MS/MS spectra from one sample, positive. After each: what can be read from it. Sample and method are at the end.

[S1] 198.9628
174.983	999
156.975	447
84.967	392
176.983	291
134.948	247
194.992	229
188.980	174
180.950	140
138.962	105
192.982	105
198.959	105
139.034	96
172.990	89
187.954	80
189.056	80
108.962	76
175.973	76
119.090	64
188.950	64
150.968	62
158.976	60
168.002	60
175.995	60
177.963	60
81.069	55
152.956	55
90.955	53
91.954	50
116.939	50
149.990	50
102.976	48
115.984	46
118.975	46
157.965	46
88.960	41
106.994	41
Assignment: Likely inorganic or metal-containing ion. This scan alone may not settle the call. Estimated probability 0.78. tR 65 s.

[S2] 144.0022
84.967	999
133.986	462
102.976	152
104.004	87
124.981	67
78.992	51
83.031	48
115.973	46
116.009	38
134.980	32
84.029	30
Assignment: Likely inorganic or metal-containing ion. Estimated probability 0.80. tR 65 s.

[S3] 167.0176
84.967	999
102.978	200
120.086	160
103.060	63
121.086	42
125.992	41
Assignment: Likely inorganic or metal-containing ion. This scan alone may not settle the call. Estimated probability 0.78. tR 66 s.

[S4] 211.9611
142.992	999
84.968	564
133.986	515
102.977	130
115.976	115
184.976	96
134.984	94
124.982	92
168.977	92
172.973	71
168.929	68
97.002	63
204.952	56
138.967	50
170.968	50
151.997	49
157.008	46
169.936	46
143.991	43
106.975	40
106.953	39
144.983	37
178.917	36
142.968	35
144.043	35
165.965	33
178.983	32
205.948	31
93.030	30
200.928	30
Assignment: Likely inorganic or metal-containing ion. Estimated probability 0.80. tR 66 s.

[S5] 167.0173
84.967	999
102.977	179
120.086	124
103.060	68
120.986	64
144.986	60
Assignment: Likely inorganic or metal-containing ion. This scan alone may not settle the call. Estimated probability 0.76. tR 66 s.

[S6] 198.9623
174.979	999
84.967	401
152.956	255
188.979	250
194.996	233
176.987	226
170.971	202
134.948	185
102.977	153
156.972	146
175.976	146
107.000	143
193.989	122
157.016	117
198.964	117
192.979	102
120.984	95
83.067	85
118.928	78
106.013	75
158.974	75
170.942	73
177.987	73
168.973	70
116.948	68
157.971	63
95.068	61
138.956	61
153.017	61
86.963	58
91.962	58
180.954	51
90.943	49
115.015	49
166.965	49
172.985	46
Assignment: Likely inorganic or metal-containing ion. This scan alone may not settle the call. Estimated probability 0.78. tR 67 s.

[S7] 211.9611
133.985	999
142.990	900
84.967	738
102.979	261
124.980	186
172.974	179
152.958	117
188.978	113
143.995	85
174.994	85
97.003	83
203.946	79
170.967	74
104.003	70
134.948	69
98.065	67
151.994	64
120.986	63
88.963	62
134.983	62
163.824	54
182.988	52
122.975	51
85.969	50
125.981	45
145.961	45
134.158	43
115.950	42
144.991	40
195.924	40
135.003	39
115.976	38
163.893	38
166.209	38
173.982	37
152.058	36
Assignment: Likely inorganic or metal-containing ion. Estimated probability 0.80. tR 68 s.

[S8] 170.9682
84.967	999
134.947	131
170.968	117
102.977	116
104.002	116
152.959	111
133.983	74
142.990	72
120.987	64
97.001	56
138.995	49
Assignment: Likely inorganic or metal-containing ion. Estimated probability 0.80. tR 68 s.

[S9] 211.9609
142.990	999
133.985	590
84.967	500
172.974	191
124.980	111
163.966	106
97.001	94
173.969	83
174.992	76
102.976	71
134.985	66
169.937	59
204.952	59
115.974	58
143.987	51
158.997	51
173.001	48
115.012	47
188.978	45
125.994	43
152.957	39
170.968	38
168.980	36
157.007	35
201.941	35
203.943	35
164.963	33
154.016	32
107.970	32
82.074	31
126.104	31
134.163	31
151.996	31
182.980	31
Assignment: Likely inorganic or metal-containing ion. Estimated probability 0.80. tR 68 s.

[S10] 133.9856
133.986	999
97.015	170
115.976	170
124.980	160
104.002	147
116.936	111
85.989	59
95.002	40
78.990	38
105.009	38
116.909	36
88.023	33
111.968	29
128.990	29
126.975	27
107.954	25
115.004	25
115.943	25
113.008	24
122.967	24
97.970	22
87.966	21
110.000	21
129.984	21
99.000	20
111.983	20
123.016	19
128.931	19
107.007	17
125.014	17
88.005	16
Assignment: Mass differences fit H2O to 115.976. tR 69 s.

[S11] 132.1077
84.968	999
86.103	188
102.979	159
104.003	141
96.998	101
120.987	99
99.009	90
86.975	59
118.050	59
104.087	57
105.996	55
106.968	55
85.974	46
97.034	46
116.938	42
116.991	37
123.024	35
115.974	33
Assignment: Mass differences fit CH2O2 to 86.103. tR 71 s.

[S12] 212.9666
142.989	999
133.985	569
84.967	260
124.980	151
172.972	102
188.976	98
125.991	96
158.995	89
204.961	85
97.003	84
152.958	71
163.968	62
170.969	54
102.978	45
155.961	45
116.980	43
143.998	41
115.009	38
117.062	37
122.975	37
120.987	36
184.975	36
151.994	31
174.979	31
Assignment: Likely inorganic or metal-containing ion. Estimated probability 0.80. tR 73 s.

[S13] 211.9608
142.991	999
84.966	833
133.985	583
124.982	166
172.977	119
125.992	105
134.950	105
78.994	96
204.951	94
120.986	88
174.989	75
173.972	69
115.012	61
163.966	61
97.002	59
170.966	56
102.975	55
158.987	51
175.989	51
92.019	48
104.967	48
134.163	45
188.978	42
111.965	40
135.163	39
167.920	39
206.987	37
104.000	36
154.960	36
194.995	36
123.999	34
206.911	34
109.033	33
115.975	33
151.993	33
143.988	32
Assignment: Likely inorganic or metal-containing ion. Estimated probability 0.80. tR 74 s.

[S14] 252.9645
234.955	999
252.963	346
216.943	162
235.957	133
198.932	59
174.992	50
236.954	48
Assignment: Likely inorganic or metal-containing ion. Estimated probability 0.80. tR 74 s.

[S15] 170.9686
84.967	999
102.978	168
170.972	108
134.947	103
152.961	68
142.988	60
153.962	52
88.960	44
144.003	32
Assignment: Likely inorganic or metal-containing ion. Estimated probability 0.80. tR 75 s.

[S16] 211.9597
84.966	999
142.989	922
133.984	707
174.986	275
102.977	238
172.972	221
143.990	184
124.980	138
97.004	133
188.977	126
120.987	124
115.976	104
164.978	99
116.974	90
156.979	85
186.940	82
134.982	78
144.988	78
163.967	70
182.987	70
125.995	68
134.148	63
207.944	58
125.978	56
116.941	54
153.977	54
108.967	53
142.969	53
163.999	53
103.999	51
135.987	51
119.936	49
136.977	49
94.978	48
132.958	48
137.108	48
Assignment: Likely inorganic or metal-containing ion. Estimated probability 0.80. tR 75 s.

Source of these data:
Mass spectrometer: impact
Preparation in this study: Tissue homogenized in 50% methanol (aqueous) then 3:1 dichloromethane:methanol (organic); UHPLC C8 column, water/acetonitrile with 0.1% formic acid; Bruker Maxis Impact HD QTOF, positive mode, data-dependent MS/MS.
Method: organic extract, LC-MS positive
Run type: pooled QC
Project: Leishmania major ear infection Apr 2017
